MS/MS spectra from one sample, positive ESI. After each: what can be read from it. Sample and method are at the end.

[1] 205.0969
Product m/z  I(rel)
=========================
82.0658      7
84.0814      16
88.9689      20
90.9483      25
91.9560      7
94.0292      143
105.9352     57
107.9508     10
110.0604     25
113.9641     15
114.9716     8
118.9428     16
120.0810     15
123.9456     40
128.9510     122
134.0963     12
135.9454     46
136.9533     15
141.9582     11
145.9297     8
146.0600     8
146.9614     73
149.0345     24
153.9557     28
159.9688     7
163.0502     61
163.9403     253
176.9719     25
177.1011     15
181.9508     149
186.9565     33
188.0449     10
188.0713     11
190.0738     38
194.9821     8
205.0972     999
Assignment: Best ion formula, uncertain: C11H13N2O2+. It comes off at 0.4 min.

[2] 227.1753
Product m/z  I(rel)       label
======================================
86.0606      46           C4H8NO+
86.0970      999          C5H12N+
90.9772      145
98.0969      32
114.0917     142          C6H12NO+
153.1385     21
154.1591     218          C10H20N+
158.9643     22
162.9672     31
181.1336     33
182.1541     333          C11H20NO+
199.1805     169          C11H23N2O+
203.9386     23
227.1754     738          C12H23N2O2+ (precursor)
Assignment: Likely formula C12H22N2O2 ([M+H]+, ion C12H23N2O2+). Class: Carboxylic acids and derivatives. Estimated probability 0.77. It comes off at 0.6 min.
Ranked candidates for C12H22N2O2 [M+H]+: Cyclo(L-leucyl-leucyl), CC(C)CC1NC(=O)C(CC(C)C)NC1=O (0.42); Cyclo-(Leu-Ile), CCC(C)C1N=C(O)C(CC(C)C)N=C1O (0.10); cyclo(L-isoleucyl-isoleucyl), CCC(C)C1NC(=O)C(C(C)CC)NC1=O (0.06); other (0.42)

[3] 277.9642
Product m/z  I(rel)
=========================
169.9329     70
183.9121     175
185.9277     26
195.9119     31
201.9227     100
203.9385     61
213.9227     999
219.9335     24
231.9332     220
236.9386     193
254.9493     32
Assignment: Likely inorganic or metal-containing ion. Estimated probability 0.80. It comes off at 0.7 min.

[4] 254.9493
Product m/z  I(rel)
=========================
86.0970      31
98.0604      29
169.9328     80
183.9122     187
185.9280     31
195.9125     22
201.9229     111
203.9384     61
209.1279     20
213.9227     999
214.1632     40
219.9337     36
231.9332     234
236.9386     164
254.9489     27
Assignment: Likely inorganic or metal-containing ion. Estimated probability 0.80. It comes off at 0.7 min.

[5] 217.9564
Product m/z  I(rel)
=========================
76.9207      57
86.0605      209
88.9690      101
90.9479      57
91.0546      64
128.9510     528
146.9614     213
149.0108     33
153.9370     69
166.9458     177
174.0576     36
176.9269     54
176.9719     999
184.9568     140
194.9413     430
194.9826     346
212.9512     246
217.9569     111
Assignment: Likely inorganic or metal-containing ion. Estimated probability 0.80. It comes off at 1.0 min.

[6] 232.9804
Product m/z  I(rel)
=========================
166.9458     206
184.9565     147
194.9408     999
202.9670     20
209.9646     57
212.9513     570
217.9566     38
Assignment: Likely inorganic or metal-containing ion. Estimated probability 0.80. It comes off at 1.0 min.

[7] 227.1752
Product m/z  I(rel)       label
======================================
86.0606      40
86.0970      999          C5H12N+
90.9772      33
98.0968      33
114.0916     134          C6H12NO+
154.1590     214          C10H20N+
181.1332     28
182.1540     346          C11H20NO+
199.1805     184          C11H23N2O+
227.1753     754          C12H23N2O2+ (precursor)
Assignment: Tentatively Cyclo(L-leucyl-leucyl), CC(C)CC1NC(=O)C(CC(C)C)NC1=O or a related isomer (C12H22N2O2, [M+H]+). Class: Carboxylic acids and derivatives. Estimated probability 0.52. It comes off at 1.0 min.
Ranked candidates for C12H22N2O2 [M+H]+: Cyclo(L-leucyl-leucyl), CC(C)CC1NC(=O)C(CC(C)C)NC1=O (0.49); Cyclo-(Leu-Ile), CCC(C)C1N=C(O)C(CC(C)C)N=C1O (0.04); other (0.47)

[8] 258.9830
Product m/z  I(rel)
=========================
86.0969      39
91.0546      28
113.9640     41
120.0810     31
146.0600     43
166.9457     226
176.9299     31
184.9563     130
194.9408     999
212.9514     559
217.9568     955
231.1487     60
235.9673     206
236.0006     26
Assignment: Likely inorganic or metal-containing ion. Estimated probability 0.80. It comes off at 1.0 min.

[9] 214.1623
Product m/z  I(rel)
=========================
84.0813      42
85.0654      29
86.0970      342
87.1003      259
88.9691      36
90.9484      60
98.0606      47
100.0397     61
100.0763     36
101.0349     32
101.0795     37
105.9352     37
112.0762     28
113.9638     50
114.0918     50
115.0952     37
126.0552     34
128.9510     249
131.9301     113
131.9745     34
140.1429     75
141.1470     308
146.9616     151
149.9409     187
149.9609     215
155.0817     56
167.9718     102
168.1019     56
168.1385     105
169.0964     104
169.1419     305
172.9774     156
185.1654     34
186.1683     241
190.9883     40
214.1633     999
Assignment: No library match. Formula: undetermined. Neutral losses: CO to 186.1683, CH3NO to 169.1419. By mass alone: 86.0970 C5H12N+, 84.0813 C5H10N+. It comes off at 1.1 min.

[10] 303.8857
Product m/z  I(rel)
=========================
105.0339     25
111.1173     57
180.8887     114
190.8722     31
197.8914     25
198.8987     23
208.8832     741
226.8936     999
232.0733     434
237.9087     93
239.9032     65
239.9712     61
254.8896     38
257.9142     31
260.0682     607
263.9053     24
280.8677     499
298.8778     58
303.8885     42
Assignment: Likely inorganic or metal-containing ion. Estimated probability 0.80. It comes off at 1.1 min.

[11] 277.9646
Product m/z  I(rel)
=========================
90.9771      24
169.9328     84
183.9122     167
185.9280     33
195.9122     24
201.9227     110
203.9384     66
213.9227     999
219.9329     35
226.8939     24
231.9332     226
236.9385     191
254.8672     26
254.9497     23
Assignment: Likely inorganic or metal-containing ion. Estimated probability 0.80. It comes off at 1.2 min.

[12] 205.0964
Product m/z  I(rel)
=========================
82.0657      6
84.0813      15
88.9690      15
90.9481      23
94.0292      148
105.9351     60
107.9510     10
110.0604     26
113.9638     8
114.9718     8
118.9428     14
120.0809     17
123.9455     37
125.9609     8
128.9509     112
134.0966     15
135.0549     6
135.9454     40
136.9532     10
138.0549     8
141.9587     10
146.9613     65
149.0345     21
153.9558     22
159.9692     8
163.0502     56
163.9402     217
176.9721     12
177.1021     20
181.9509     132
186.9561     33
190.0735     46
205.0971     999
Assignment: Best ion formula, uncertain: C11H13N2O2+. It comes off at 1.2 min.

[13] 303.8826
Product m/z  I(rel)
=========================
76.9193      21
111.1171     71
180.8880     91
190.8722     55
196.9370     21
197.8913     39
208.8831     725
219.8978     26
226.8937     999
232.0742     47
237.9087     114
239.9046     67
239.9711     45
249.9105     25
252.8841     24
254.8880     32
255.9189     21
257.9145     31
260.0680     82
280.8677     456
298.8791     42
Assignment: Likely inorganic or metal-containing ion. Estimated probability 0.80. It comes off at 1.3 min.

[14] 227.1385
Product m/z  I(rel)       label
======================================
86.0607      40           C4H8NO+
86.0970      999          C5H12N+
90.9772      39
98.0969      30
114.0917     135          C6H12NO+
154.1590     200
181.1335     29
182.1540     323
199.1806     169
227.1411     141          C11H19N2O3+ (precursor)
Assignment: Likely formula C11H18N2O3 ([M+H]+, ion C11H19N2O3+). Class: Carboxylic acids and derivatives. Estimated probability 0.84. It comes off at 1.4 min.
Ranked candidates for C11H18N2O3 [M+H]+: cyclo(L-Leu-L-4-Hyp), CC(C)CC1NC(=O)C2CC(O)CN2C1=O (0.15); CC(C)CC1NC(=O)C2C(O)CCN2C1=O (0.11); CCC(C)C1NC(=O)C2CC(O)CN2C1=O (0.06); CCC(C)C1NC(=O)C2C(O)CCN2C1=O (0.04); CC(C)CC1N=C(O)C2CCC(O)N2C1=O (0.03); other (0.61)

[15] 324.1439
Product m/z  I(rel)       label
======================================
90.9774      70
164.1071     451          C10H14NO+
166.0861     30
188.1073     34
190.1227     52           C12H16NO+
192.1023     23
206.1174     23
216.1017     211          C13H14NO2+
233.1044     43
234.1125     999          C13H16NO3+
252.1221     40
262.1438     616          C15H20NO3+
280.1544     394          C15H22NO4+
307.6798     28
307.7079     29
307.7373     23
324.1440     321          C16H22NO6+ (precursor)
Assignment: Best ion formula, uncertain: C16H22NO6+. Estimated probability 0.63. It comes off at 1.4 min.

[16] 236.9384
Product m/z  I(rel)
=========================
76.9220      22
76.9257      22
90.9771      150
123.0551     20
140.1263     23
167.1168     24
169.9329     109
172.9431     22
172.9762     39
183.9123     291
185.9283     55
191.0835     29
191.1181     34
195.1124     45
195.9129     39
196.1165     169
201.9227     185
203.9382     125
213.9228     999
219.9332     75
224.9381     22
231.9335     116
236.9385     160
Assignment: Likely inorganic or metal-containing ion. Estimated probability 0.80. It comes off at 1.4 min.

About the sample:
Instrument: Q Exactive
Preparation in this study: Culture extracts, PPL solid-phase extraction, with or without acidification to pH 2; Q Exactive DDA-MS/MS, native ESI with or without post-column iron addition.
Run type: pooled QC
Study: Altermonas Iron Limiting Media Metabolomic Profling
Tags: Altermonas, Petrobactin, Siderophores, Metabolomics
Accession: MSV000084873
